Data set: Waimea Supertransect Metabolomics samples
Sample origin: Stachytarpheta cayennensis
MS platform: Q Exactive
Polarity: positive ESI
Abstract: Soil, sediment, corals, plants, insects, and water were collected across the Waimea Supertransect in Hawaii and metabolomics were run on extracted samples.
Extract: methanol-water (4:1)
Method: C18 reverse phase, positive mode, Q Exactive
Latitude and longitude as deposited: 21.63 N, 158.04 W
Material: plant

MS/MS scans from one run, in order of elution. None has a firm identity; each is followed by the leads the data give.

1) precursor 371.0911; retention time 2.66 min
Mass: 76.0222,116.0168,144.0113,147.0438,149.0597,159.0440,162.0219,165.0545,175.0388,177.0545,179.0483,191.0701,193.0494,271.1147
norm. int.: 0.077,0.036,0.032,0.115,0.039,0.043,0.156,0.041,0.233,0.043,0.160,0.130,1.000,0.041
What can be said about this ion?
Formula candidates: C15H19N2O7S+ (93% of fragment height).

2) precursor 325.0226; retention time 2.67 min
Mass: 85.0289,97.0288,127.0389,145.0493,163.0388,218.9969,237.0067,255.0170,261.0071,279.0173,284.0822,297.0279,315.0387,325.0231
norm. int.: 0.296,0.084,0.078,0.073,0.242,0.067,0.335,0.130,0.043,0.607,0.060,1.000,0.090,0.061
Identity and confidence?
Formula candidates: C10H13O10S+ (78% of fragment height). The first would be C10H12O10S as [M+H]+. If C10H13O10S+: peaks explained: 297.0279 C9H13O9S+, 279.0173 C9H11O8S+, 261.0071 C9H9O7S+, 255.0170 C7H11O8S+, 237.0067 C7H9O7S+, 218.9969 C7H7O6S+, 163.0388 C9H7O3+, 145.0493 C6H9O4+, 127.0389 C6H7O3+, 97.0288 C5H5O2+, 85.0289 C4H5O2+. Losses from the precursor: CO to 297.0279, CH2O2 to 279.0173.

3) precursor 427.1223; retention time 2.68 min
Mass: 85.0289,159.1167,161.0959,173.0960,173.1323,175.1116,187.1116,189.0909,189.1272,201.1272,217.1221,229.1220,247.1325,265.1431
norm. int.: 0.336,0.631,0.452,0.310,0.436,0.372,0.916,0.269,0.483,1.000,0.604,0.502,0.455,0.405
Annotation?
[M+Na]+ of C17H24O11; a weak lead is Theviridoside, COC(=O)C1=COC(OC2OC(CO)C(O)C(O)C2O)C2C(CO)=CCC12O or something close to it.
Peak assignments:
  m/z 85.0289 C4H5O2+
  m/z 159.1167 C12H15+
  m/z 161.0959 C11H13O+
  m/z 173.0960 C12H13O+
  m/z 173.1323 C13H17+
  m/z 175.1116 C12H15O+
  m/z 187.1116 C13H15O+
  m/z 189.0909 C12H13O2+
  m/z 189.1272 C13H17O+
  m/z 201.1272 C14H17O+
  m/z 217.1221 C14H17O2+
  m/z 229.1220 C15H17O2+
  m/z 247.1325 C15H19O3+
  m/z 265.1431 C15H21O4+
Possible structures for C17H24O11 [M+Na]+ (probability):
  0.20 Theviridoside, COC(=O)C1=COC(OC2OC(CO)C(O)C(O)C2O)C2C(CO)=CCC12O
  0.06 hastatoside, COC(=O)C1=COC(OC2OC(CO)C(O)C(O)C2O)C2C(C)CC(=O)C12O
  0.06 gardenoside, COC(=O)C1=COC(OC2OC(CO)C(O)C(O)C2O)C2C1C=CC2(O)CO
  0.05 COC(=O)C1=COC(OC2OC(CO)C(O)C(O)C2O)C2C1(O)CC1OC12C
  0.63 other

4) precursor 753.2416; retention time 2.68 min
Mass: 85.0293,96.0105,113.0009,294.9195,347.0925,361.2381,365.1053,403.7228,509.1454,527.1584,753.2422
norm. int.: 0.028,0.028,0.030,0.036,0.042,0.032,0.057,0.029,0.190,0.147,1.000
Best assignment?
C29H46NaO21+; most likely C29H46O21 as [M+Na]+. No structure assigned.
Peak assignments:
  m/z 85.0293 C4H5O2+
  m/z 294.9195 C4NaO14+
  m/z 347.0925 C21H15O5+
  m/z 361.2381 C22H33O4+
  m/z 365.1053 C12H22NaO11+
  m/z 527.1584 C18H32NaO16+
  m/z 753.2422 C29H46NaO21+ precursor

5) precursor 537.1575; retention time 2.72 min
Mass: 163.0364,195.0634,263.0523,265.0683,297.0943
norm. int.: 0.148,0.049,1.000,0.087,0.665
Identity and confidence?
C23H30NaO13+; most likely C23H30O13 as [M+Na]+. No structure assigned.
Peak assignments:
  m/z 163.0364 C7H8NaO3+
  m/z 195.0634 C8H12NaO4+
  m/z 263.0523 C11H12NaO6+
  m/z 265.0683 C11H14NaO6+
  m/z 297.0943 C12H18NaO7+

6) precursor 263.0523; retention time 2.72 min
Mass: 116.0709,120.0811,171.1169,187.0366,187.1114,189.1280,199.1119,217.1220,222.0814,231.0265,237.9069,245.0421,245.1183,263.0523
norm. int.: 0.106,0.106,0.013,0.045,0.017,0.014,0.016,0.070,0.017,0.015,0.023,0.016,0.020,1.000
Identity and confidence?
Losses from the precursor: H2O to 245.0421, CH4O to 231.0265. By mass alone: 116.0709 C5H10NO2+.

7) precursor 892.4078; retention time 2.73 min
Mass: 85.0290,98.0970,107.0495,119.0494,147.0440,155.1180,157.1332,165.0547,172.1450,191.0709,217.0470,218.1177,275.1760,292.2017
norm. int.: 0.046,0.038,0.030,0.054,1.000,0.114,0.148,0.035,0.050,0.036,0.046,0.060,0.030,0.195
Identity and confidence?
Tentative composition C43H62N3O17+.
Peak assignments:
  m/z 85.0290 C4H5O2+
  m/z 119.0494 C8H7O+
  m/z 147.0440 C9H7O2+
  m/z 155.1180 C8H15N2O+
  m/z 157.1332 C8H17N2O+
  m/z 172.1450 C8H18N3O+
  m/z 218.1177 C13H16NO2+
  m/z 292.2017 C16H26N3O2+

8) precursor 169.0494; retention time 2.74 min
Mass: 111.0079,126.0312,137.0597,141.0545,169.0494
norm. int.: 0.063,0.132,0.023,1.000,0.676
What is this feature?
[M+H]+ of C8H8O4; best candidate, uncertain: 2,6-Dimethoxyquinone, COC1=CC(=O)C=C(OC)C1=O. Likely class: Organooxygen compounds.
Peak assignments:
  m/z 111.0079 C5H3O3+
  m/z 126.0312 C6H6O3+•
  m/z 141.0545 C7H9O3+
  m/z 169.0494 C8H9O4+ precursor
Possible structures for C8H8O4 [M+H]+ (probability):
  0.66 2,6-Dimethoxyquinone, COC1=CC(=O)C=C(OC)C1=O
  0.08 2,5-Dimethoxy-1,4-benzoquinone, COC1=CC(=O)C(OC)=CC1=O
  0.07 4,5-dimethoxycyclohexa-3,5-diene-1,2-dione, COC1=CC(=O)C(=O)C=C1OC
  0.03 3,5-dimethoxycyclohexa-3,5-diene-1,2-dione, COC1=CC(=O)C(=O)C(OC)=C1
  0.16 other

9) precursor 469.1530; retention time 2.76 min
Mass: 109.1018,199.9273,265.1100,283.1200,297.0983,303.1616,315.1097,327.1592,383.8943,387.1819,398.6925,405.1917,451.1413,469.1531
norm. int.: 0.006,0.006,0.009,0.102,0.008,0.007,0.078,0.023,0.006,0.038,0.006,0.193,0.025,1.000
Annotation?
Formula candidates: C23H25N4O5S+ (79% of fragment height).

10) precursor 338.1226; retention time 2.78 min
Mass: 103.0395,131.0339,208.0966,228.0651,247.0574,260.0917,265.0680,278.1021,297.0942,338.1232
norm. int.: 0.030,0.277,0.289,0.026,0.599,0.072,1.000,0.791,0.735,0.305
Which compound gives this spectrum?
Losses from the precursor: C2H4O2 to 278.1021. By mass alone: 131.0339 C5H7O4+.

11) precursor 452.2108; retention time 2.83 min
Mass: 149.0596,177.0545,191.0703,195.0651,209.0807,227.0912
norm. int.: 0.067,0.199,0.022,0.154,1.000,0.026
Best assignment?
[M+NH4]+ of C19H30O11; a weak lead is 7-O-Ethylmorroniside, CCOC1CC2C(C(=O)OC)=COC(OC3OC(CO)C(O)C(O)C3O)C2C(C)O1 or something close to it. Likely class: Prenol lipids.
Peak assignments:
  m/z 149.0596 C9H9O2+
  m/z 177.0545 C10H9O3+
  m/z 195.0651 C10H11O4+
  m/z 209.0807 C11H13O4+
Possible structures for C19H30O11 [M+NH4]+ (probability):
  0.36 7-O-Ethylmorroniside, CCOC1CC2C(C(=O)OC)=COC(OC3OC(CO)C(O)C(O)C3O)C2C(C)O1
  0.04 Secologanin dimethyl acetal, C=CC1C(OC2OC(CO)C(O)C(O)C2O)OC=C(C(=O)OC)C1CC(OC)OC
  0.04 CCOC1CC(C)(O)C2C(OC3OC(CO)C(O)C(O)C3O)OC=C(C(=O)OC)C12 (in silico)
  0.03 CCOC1(C)CC(O)C2C(C(=O)OC)=COC(OC3OC(CO)C(O)C(O)C3O)C21 (in silico)
  0.53 other

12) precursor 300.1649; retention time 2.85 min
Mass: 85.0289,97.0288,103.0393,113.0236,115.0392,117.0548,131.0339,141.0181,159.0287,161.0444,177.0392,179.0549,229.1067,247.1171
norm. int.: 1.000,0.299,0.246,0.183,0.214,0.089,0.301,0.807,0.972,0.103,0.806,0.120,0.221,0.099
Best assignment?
By mass alone: 117.0548 C5H9O3+, 115.0392 C5H7O3+, 113.0236 C5H5O3+, 103.0393 C4H7O3+, 97.0288 C5H5O2+, 85.0289 C4H5O2+.

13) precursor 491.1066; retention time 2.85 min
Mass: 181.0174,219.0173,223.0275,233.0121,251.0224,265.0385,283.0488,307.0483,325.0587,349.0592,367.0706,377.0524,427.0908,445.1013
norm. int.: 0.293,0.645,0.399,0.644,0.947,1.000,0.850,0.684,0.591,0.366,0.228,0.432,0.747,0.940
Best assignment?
Likely metal adduct ion.

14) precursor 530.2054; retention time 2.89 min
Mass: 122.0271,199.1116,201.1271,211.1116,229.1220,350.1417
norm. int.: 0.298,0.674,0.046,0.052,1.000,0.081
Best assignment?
C24H36NO10S+; most likely C24H35NO10S as [M+H]+. No structure assigned. Likely class: Organooxygen compounds.
Peak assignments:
  m/z 122.0271 C3H8NO2S+
  m/z 199.1116 C14H15O+
  m/z 201.1271 C14H17O+
  m/z 211.1116 C15H15O+
  m/z 229.1220 C15H17O2+
  m/z 350.1417 C18H24NO4S+

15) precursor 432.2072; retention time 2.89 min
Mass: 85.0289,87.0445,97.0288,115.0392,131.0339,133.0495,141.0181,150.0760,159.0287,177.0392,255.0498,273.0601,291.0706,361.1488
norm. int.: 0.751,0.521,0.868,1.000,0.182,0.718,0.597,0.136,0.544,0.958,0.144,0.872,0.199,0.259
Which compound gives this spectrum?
C16H34NO12+; most likely C16H30O12 as [M+NH4]+. No structure assigned.
Peak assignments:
  m/z 85.0289 C4H5O2+
  m/z 87.0445 C4H7O2+
  m/z 97.0288 C5H5O2+
  m/z 115.0392 C5H7O3+
  m/z 131.0339 C5H7O4+
  m/z 133.0495 C5H9O4+
  m/z 141.0181 C6H5O4+
  m/z 150.0760 C5H12NO4+
  m/z 159.0287 C6H7O5+
  m/z 177.0392 C6H9O6+
  m/z 361.1488 C16H25O9+

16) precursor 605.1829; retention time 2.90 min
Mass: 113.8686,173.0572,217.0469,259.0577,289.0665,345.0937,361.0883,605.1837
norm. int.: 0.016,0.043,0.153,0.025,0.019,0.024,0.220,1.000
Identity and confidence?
C27H34NaO14+; most likely C27H34O14 as [M+Na]+. No structure assigned.

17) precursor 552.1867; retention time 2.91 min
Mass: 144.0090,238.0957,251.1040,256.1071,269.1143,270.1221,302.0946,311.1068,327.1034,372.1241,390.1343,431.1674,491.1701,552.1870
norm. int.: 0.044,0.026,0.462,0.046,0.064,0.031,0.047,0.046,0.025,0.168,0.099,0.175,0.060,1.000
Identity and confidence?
C24H35NNaO10S+; most likely C24H35NO10S as [M+Na]+. No structure assigned. Likely class: Organooxygen compounds. Another ion of the same compound would help confirm this.
Peak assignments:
  m/z 251.1040 C15H16NaO2+
  m/z 256.1071 C14H17NaO3+•
  m/z 269.1143 C15H18NaO3+
  m/z 327.1034 C17H20NaO3S+
  m/z 372.1241 C18H23NNaO4S+
  m/z 390.1343 C18H25NNaO5S+
  m/z 431.1674 C21H28NaO8+
  m/z 552.1870 C24H35NNaO10S+ precursor

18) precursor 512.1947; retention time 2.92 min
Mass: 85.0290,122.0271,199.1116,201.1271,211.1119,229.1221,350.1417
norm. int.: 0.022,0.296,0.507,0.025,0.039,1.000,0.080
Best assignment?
Tentative composition C24H34NO9S+.
Peak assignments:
  m/z 122.0271 C3H8NO2S+
  m/z 199.1116 C14H15O+
  m/z 229.1221 C15H17O2+
  m/z 350.1417 C18H24NO4S+

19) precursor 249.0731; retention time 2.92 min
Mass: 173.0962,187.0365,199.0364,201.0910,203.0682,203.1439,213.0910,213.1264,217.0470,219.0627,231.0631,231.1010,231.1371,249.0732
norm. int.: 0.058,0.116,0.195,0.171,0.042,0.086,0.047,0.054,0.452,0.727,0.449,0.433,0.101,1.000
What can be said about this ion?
[M+Na]+ of C11H14O5; best candidate, uncertain: Genipin, COC(=O)C1=COC(O)C2C(CO)=CCC12.
Peak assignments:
  m/z 187.0365 C9H8NaO3+
  m/z 203.0682 C10H12NaO3+
  m/z 217.0470 C10H10NaO4+
  m/z 219.0627 C10H12NaO4+
  m/z 231.0631 C11H12NaO4+
  m/z 249.0732 C11H14NaO5+ precursor
Possible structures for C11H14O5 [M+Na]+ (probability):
  0.52 Genipin, COC(=O)C1=COC(O)C2C(CO)=CCC12
  0.03 COCC1=COC(O)C2C1=CC(O)C21CO1 (in silico)
  0.45 other

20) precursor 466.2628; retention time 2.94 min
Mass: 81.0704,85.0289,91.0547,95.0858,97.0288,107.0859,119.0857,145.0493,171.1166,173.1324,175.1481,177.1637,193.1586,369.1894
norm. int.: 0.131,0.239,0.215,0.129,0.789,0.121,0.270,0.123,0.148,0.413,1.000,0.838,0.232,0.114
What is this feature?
Tentative composition C21H40NO10+.
Peak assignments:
  m/z 81.0704 C6H9+
  m/z 85.0289 C4H5O2+
  m/z 91.0547 C7H7+
  m/z 95.0858 C7H11+
  m/z 97.0288 C5H5O2+
  m/z 107.0859 C8H11+
  m/z 119.0857 C9H11+
  m/z 145.0493 C6H9O4+
  m/z 171.1166 C13H15+
  m/z 173.1324 C13H17+
  m/z 175.1481 C13H19+
  m/z 177.1637 C13H21+
  m/z 193.1586 C13H21O+

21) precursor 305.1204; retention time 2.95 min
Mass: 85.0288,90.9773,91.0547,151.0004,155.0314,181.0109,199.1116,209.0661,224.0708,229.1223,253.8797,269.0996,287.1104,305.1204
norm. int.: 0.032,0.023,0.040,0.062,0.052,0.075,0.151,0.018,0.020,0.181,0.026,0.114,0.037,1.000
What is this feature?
Tentative composition C11H22NaO8+. Another ion of the same compound would help confirm this.

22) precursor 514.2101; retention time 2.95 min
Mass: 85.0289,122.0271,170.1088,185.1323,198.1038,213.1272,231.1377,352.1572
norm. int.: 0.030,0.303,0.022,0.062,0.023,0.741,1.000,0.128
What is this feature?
C24H36NO9S+; most likely C24H35NO9S as [M+H]+. No structure assigned.
Peak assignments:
  m/z 122.0271 C3H8NO2S+
  m/z 185.1323 C14H17+
  m/z 213.1272 C15H17O+
  m/z 231.1377 C15H19O2+
  m/z 352.1572 C18H26NO4S+

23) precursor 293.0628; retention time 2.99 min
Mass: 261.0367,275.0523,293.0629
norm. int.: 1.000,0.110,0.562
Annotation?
C12H14NaO7+; most likely C12H14O7 as [M+Na]+. No structure assigned.
Peak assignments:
  m/z 261.0367 C11H10NaO6+
  m/z 275.0523 C12H12NaO6+
  m/z 293.0629 C12H14NaO7+ precursor

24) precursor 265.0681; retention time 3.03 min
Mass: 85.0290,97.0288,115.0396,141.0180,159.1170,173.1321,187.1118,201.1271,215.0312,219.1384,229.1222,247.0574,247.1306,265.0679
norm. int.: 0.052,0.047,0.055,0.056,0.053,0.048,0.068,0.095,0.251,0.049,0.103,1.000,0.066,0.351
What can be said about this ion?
C11H14NaO6+; most likely C11H14O6 as [M+Na]+. No structure assigned. A better scan would help confirm this.
Peak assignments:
  m/z 85.0290 C4H5O2+
  m/z 97.0288 C5H5O2+
  m/z 115.0396 C5H7O3+
  m/z 141.0180 C6H5O4+
  m/z 247.0574 C11H12NaO5+
  m/z 265.0679 C11H14NaO6+ precursor
Possible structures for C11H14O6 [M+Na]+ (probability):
  0.08 COC(=O)C1=COC(O)C2C(C)=CC(O)C12O
  0.04 COC(=O)C1=COC(O)C2C(CO)=CCC12O (in silico)
  0.88 other

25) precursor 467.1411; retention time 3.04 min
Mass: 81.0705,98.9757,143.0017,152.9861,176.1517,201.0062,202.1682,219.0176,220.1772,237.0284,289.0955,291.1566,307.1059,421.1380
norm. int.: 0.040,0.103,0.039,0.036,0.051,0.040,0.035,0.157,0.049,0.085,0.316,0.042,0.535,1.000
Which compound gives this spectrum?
Likely metal adduct ion.

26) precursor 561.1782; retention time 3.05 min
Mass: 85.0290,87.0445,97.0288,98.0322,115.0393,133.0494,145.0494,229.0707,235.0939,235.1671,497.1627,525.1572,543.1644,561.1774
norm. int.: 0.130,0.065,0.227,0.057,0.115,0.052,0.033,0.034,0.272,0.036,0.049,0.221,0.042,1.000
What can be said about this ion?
Tentative composition C22H34NaO15+. Another ion of the same compound would help confirm this.
Peak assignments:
  m/z 85.0290 C4H5O2+
  m/z 87.0445 C4H7O2+
  m/z 97.0288 C5H5O2+
  m/z 115.0393 C5H7O3+
  m/z 133.0494 C5H9O4+
  m/z 145.0494 C6H9O4+
  m/z 229.0707 C10H13O6+
  m/z 235.0939 C11H16NaO4+
  m/z 235.1671 C13H24NaO2+
  m/z 497.1627 C21H30NaO12+
  m/z 561.1774 C22H34NaO15+ precursor

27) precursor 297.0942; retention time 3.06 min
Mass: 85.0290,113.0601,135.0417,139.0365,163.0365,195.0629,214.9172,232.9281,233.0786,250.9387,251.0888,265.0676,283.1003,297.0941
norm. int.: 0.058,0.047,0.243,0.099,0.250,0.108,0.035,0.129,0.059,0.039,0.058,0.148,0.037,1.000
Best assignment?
C12H18NaO7+; most likely C12H18O7 as [M+Na]+. No structure assigned.
Peak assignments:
  m/z 85.0290 C4H5O2+
  m/z 113.0601 C6H9O2+
  m/z 135.0417 C6H8NaO2+
  m/z 139.0365 C5H8NaO3+
  m/z 163.0365 C7H8NaO3+
  m/z 195.0629 C8H12NaO4+
  m/z 233.0786 C11H14NaO4+
  m/z 251.0888 C11H16NaO5+
  m/z 297.0941 C12H18NaO7+ precursor
Possible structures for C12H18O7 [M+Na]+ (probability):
  0.10 COC(=O)C1C(OC)OC(O)C2C(C)OC(=O)CC12
  0.90 other

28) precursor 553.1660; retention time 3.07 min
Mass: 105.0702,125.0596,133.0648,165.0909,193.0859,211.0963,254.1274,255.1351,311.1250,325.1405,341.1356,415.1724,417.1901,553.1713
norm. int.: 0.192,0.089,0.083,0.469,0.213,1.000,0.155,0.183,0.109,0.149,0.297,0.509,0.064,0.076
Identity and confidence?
By mass alone: 125.0596 C7H9O2+, 105.0702 C8H9+.

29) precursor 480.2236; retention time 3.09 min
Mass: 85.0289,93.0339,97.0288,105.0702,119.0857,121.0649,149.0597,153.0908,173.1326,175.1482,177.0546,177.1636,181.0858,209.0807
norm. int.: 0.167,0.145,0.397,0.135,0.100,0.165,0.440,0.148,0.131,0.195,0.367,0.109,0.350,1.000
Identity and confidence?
Tentative composition C24H34NO9+.
Peak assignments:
  m/z 85.0289 C4H5O2+
  m/z 93.0339 C6H5O+
  m/z 97.0288 C5H5O2+
  m/z 105.0702 C8H9+
  m/z 119.0857 C9H11+
  m/z 121.0649 C8H9O+
  m/z 149.0597 C9H9O2+
  m/z 153.0908 C9H13O2+
  m/z 173.1326 C13H17+
  m/z 175.1482 C13H19+
  m/z 177.0546 C10H9O3+
  m/z 177.1636 C13H21+
  m/z 181.0858 C10H13O3+
  m/z 209.0807 C11H13O4+
